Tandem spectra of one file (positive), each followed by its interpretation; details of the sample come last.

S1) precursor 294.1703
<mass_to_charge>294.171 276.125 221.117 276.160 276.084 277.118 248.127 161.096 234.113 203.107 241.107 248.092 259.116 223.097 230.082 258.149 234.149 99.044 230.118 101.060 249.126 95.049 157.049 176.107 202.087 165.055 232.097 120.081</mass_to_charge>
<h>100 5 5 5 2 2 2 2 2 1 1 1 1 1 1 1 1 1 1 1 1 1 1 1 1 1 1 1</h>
<label>"C16H24NO4+ precursor" "" "C13H17O3+" "C16H22NO3+" "" "" "" "C11H13O+" "C13H16NO3+" "C13H15O2+" "" "" "" "C12H15O4+" "" "C16H20NO2+" "C14H20NO2+" "C5H7O2+" "C14H16NO2+" "C5H9O2+" "" "C6H7O+" "C7H9O4+" "C11H14NO+" "" "C9H9O3+" "C13H14NO3+" "C8H10N+"</label>
-> Best ion formula, uncertain: C16H24NO4+. RT = 1.9 min

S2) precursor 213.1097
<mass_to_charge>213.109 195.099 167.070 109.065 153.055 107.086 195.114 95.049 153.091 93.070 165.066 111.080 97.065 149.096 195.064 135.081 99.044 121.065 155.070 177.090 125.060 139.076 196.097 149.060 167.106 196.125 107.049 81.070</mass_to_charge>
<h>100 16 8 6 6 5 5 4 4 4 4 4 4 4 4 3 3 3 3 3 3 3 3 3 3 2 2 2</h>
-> Mass differences fit H2O to 195.099. Fragments with one fitting formula: 155.070 C8H11O3+, 153.055 C8H9O3+, 139.076 C8H11O2+. RT = 1.9 min

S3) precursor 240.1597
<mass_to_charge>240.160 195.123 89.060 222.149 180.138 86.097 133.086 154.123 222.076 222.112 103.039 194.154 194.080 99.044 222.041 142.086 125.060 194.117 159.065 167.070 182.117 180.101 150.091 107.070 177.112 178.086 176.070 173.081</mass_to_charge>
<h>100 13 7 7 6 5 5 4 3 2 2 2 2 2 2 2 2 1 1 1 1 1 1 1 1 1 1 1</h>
<label>"C13H22NO3+ precursor" "" "" "C13H20NO2+" "C11H18NO+" "C5H12N+" "" "C9H16NO+" "" "" "C4H7O3+" "C12H20NO+" "" "C5H7O2+" "" "C7H12NO2+" "C7H9O2+" "C11H16NO2+" "" "C9H11O3+" "" "C10H14NO2+" "C9H12NO+" "C4H11O3+" "" "C10H12NO2+" "" ""</label>
-> Ion C13H22NO3+, likely [M+H]+ of C13H21NO3; structure open. RT = 1.9 min

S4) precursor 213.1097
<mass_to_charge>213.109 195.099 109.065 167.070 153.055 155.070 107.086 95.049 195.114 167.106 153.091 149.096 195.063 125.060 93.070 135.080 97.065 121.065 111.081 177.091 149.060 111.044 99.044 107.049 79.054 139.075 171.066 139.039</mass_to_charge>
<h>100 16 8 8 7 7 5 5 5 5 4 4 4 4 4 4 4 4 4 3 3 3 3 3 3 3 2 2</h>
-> Mass differences fit H2O to 195.099. Fragments with one fitting formula: 155.070 C8H11O3+, 153.055 C8H9O3+, 139.075 C8H11O2+, 139.039 C7H7O3+. RT = 2.0 min

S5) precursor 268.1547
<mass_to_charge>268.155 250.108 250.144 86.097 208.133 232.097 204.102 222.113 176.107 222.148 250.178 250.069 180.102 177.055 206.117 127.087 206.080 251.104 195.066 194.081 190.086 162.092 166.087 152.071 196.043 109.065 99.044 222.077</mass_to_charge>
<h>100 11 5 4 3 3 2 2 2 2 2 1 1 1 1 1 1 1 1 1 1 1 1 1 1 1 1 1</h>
<label>"C14H22NO4+ precursor" "" "C14H20NO3+" "C5H12N+" "C12H18NO2+" "" "C12H14NO2+" "C12H16NO3+" "C11H14NO+" "C13H20NO2+" "" "" "C10H14NO2+" "" "C12H16NO2+" "" "C11H12NO3+" "" "C10H11O4+" "C10H12NO3+" "C11H12NO2+" "C10H12NO+" "C9H12NO2+" "C8H10NO2+" "" "C7H9O+" "C5H7O2+" ""</label>
-> Ion formula C14H22NO4+; adduct and structure open. RT = 2.0 min

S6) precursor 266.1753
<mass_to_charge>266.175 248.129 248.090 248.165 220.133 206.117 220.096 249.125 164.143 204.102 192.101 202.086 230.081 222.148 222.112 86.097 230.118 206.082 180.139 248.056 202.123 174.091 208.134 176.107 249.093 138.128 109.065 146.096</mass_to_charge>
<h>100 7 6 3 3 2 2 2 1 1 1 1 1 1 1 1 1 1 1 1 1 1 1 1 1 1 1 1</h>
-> Best ion formula, uncertain: C15H24NO3+. RT = 2.1 min

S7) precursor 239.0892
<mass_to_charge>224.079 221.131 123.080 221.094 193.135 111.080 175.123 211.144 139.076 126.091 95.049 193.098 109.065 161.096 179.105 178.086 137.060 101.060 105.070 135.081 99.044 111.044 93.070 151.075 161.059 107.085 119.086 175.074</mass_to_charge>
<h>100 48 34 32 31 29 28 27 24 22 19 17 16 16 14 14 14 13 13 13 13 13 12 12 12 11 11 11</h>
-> Fragments with one fitting formula: 139.076 C8H11O2+, 111.080 C7H11O+, 111.044 C6H7O2+, 109.065 C7H9O+, 107.085 C8H11+, 101.060 C5H9O2+, 99.044 C5H7O2+, 95.049 C6H7O+, 93.070 C7H9+. RT = 2.1 min

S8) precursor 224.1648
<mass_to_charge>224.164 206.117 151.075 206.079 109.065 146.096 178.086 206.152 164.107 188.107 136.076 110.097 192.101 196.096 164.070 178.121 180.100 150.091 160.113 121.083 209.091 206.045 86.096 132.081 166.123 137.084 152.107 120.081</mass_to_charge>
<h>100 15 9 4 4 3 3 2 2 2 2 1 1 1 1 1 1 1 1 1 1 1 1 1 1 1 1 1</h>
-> Best ion formula, uncertain: C13H22NO2+. RT = 2.1 min

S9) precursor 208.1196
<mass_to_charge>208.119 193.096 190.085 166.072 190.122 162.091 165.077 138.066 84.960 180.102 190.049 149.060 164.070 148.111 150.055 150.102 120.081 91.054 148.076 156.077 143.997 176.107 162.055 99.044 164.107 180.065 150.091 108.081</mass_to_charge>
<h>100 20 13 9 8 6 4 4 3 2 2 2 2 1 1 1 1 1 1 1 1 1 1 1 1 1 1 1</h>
<label>"C9H14N5O+ precursor" "C8H11N5O+•" "C9H10N4O+•" "C6H8N5O+" "" "" "C7H9N4O+" "C6H8N3O+" "" "C8H12N4O+•" "" "" "" "" "" "C8H12N3+" "" "" "" "" "" "" "" "" "" "" "" "C7H10N+"</label>
-> Best ion formula, uncertain: C9H14N5O+. RT = 2.1 min.
Candidates for C9H13N5O [M+H]+, with the chance of each: 9% 2-(dimethylamino)-3,7-dimethylpurin-6-one, CN(C)c1nc(=O)c2c(ncn2C)n1C | 6% 2-(dimethylamino)-1,9-dimethylpurin-6-one, CN(C)c1nc2c(ncn2C)c(=O)n1C | 85% not listed

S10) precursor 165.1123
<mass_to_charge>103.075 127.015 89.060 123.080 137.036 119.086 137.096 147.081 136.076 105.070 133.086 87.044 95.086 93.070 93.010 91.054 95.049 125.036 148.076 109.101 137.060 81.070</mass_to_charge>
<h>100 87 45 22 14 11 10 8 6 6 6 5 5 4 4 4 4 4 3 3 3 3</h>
<label>"C5H11O2+ (*CCOCCOC)" "" "C4H9O2+" "" "" "" "" "" "" "" "" "C4H7O2+" "" "C7H9+" "" "" "" "" "" "" "" ""</label>
-> [M+H]+ of C7H16O4, probably Triethylene glycol monomethyl ether, COCCOCCOCCO. RT = 2.1 min.
Candidates for C7H16O4 [M+H]+, with the chance of each: 70% Triethylene glycol monomethyl ether, COCCOCCOCCO | 30% not listed

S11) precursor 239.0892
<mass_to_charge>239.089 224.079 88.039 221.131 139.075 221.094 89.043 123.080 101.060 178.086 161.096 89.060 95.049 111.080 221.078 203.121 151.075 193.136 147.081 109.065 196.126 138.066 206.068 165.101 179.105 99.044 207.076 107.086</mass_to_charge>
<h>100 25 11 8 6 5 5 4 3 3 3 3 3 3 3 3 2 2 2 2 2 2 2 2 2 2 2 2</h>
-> Best ion formula, uncertain: C10H16NaO5+. RT = 2.2 min

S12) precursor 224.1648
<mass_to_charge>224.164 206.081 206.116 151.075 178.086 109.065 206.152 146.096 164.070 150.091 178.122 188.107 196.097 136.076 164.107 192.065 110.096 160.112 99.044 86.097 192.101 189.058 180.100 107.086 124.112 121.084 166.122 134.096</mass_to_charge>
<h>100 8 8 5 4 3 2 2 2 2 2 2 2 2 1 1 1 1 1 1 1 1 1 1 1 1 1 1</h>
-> Best ion formula, uncertain: C13H22NO2+. RT = 2.2 min

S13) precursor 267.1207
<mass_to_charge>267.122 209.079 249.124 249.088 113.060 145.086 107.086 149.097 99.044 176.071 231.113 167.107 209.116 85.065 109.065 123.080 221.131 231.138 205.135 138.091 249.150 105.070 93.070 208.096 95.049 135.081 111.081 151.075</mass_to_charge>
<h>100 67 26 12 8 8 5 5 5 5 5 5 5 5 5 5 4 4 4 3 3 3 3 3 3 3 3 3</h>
<label>"C12H20NaO5+ precursor" "C9H14NaO4+" "" "" "C6H9O2+" "" "C8H11+" "" "C5H7O2+" "" "" "C10H15O2+" "" "C5H9O+" "C7H9O+" "" "" "" "" "" "" "C8H9+" "C7H9+" "" "C6H7O+" "" "C7H11O+" "C9H11O2+"</label>
-> Best ion formula, uncertain: C12H20NaO5+. This scan alone may not settle the call. RT = 2.2 min

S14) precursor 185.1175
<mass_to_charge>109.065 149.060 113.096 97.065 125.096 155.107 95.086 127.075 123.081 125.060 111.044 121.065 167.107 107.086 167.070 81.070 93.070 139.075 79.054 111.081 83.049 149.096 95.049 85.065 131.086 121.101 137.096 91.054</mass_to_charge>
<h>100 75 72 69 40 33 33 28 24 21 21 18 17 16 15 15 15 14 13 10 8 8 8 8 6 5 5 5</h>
<label>"C7H9O+" "" "C7H13O+" "C6H9O+" "C8H13O+" "C9H15O2+" "C7H11+" "C7H11O2+" "" "C7H9O2+" "C6H7O2+" "C8H9O+" "C10H15O2+" "C8H11+" "" "C6H9+" "C7H9+" "C8H11O2+" "C6H7+" "C7H11O+" "C5H7O+" "" "C6H7O+" "C5H9O+" "C10H11+" "" "C9H13O+" "C7H7+"</label>
-> Ion C10H17O3+, likely [M+H]+ of C10H16O3; structure open. RT = 2.3 min

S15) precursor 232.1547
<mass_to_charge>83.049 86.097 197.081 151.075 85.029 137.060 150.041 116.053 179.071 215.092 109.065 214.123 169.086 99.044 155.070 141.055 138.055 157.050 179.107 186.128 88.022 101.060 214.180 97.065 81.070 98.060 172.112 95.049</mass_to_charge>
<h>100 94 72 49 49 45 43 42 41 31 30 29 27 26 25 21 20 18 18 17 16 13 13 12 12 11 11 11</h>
<label>"C5H7O+" "C5H12N+" "" "C9H11O2+" "C4H5O2+" "C8H9O2+" "" "" "" "" "C7H9O+" "" "C9H13O3+" "C5H7O2+" "C8H11O3+" "" "" "" "C11H15O2+" "" "" "C5H9O2+" "" "C6H9O+" "C6H9+" "C5H8NO+" "" "C6H7O+"</label>
-> Best ion formula, uncertain: C11H22NO4+. RT = 2.3 min

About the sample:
Source given for the study: environmental samples
MS platform: Q Exactive
Preparation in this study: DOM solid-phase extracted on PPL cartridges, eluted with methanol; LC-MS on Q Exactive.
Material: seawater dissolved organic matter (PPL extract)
Setting: water depth 12 m
Extract: PPL solid-phase extraction, methanol
Title: DOM - Patagonia Fjord
Keywords: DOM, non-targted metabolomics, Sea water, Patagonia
